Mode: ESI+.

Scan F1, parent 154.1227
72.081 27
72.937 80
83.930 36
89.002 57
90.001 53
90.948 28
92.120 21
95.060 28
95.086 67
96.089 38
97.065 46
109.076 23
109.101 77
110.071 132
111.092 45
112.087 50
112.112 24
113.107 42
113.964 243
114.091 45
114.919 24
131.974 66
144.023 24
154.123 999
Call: Ion formula probably C9H16NO+. Eluted at 6.4 min.

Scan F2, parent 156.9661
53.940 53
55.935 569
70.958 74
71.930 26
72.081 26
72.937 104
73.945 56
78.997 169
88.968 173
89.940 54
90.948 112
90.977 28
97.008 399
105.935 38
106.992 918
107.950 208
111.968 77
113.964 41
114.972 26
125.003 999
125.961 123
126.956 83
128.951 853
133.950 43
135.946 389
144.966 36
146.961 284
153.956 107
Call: Reads as inorganic or metal-containing ion. Estimated probability 0.80. Eluted at 9.5 min.

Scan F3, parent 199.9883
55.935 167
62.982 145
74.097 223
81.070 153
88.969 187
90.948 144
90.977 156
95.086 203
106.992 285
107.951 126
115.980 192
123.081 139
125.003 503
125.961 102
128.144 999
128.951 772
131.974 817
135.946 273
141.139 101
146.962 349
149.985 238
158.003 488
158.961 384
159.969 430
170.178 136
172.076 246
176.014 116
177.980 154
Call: Reads as inorganic or metal-containing ion. Estimated probability 0.80. Eluted at 3.8 min.

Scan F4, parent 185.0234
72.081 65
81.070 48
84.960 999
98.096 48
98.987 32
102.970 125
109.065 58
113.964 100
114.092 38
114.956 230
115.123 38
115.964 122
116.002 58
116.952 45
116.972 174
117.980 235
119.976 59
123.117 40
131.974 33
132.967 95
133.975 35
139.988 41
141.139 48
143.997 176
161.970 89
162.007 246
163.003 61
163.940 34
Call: Reads as inorganic or metal-containing ion. Estimated probability 0.80. Eluted at 4.7 min.

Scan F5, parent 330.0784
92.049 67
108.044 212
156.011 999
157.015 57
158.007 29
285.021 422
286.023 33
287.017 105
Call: Mass differences fit C2H7N to 285.021. Small ions: 108.044 C6H6NO+, 92.049 C6H6N+. Eluted at 2.8 min.

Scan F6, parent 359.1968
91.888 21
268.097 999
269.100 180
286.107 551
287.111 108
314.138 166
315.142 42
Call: Ion formula probably C20H27N2O4+. Some main peaks are unassigned, so the spectrum may be mixed. Eluted at 4.7 min.

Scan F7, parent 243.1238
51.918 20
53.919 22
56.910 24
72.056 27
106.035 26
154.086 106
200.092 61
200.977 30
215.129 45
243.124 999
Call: Mass differences fit CO to 215.129. Small ions: 72.056 C2H6N3+. Eluted at 0.6 min.

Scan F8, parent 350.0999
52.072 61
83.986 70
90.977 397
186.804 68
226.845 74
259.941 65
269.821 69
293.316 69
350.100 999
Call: Composition C18H17NNaO5+; not identified further. This ion alone may not settle the call. Eluted at 3.9 min.

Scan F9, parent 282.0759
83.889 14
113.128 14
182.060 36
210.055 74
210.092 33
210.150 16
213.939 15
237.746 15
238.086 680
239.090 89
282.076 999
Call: C16H12NO4+; most likely C16H11NO4 as [M+H]+. No structure assigned. Estimated probability 0.82. Eluted at 0.5 min.
Peak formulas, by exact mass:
  282.076 precursor
  238.086 C15H12NO2+ loss of CO2
  210.092 C14H12NO+ loss of C2O3
  210.055 C13H8NO2+ loss of C3H4O2
  182.060 C12H8NO+

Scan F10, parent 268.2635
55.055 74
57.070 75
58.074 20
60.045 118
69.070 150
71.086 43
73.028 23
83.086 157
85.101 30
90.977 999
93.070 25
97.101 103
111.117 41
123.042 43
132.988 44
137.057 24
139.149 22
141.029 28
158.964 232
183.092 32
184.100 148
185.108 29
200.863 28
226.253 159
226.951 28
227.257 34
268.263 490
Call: Ion formula probably C17H34NO+. Some main peaks are unassigned, so the spectrum may be mixed. Eluted at 8.3 min.

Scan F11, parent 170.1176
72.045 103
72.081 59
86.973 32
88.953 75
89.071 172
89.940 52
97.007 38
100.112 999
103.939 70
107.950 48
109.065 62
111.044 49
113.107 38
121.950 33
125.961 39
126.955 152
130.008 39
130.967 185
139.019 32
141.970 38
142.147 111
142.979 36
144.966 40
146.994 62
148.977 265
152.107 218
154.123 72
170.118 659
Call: Ion formula probably C9H16NO2+. Estimated probability 0.88. Eluted at 0.3 min.
Peak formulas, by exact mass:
  170.118 precursor
  152.107 C9H14NO+ loss of H2O
  111.044 C6H7O2+ loss of C3H9N
  109.065 C7H9O+ loss of C2H7NO
  100.112 C6H14N+ loss of C3H2O2
  72.081 C4H10N+ loss of C5H6O2
  72.045 C3H6NO+ loss of C6H10O

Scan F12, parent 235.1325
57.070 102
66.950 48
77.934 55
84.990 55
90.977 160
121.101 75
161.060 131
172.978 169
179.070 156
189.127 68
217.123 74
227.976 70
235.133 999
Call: C14H19O3+; most likely C14H18O3 as [M+H]+. No structure assigned. Estimated probability 0.75. Eluted at 4.7 min.
Peak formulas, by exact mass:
  235.133 precursor
  217.123 C14H17O2+ loss of H2O
  189.127 C13H17O+ loss of CH2O2
  179.070 C10H11O3+ loss of C4H8
  161.060 C10H9O2+ loss of C4H10O
  121.101 C9H13+
  57.070 C4H9+
Ranked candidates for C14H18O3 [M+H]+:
  Stiripentol, CC(C)(C)C(O)C=Cc1ccc2c(c1)OCO2 0.23
  CC(C)CC1=C(O)C2=C(CCCC2)C(=O)C1=O 0.03
  other 0.74

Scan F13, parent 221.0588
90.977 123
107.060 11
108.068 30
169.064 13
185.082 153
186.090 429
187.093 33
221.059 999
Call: C10H10ClN4+; most likely C10H9ClN4 as [M+H]+. No structure assigned. Estimated probability 0.87. Eluted at 0.9 min.
Peak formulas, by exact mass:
  221.059 precursor
  186.090 C10H10N4+•
  185.082 C10H9N4+ loss of HCl
Ranked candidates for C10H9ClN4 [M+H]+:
  4-N-(6-chloropyridazin-3-yl)benzene-1,4-diamine, Nc1ccc(Nc2ccc(Cl)nn2)cc1 0.07
  Nc1ccc(Nc2nccc(Cl)n2)cc1 (in silico) 0.06
  4-N-(5-chloropyrimidin-2-yl)benzene-1,4-diamine, Nc1ccc(Nc2ncc(Cl)cn2)cc1 0.06
  other 0.81

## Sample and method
Acquired on: Q Exactive
Sample metadata: run type: pooled QC; method: positive mode, Q Exactive
Study: Schizophrenia and aging study
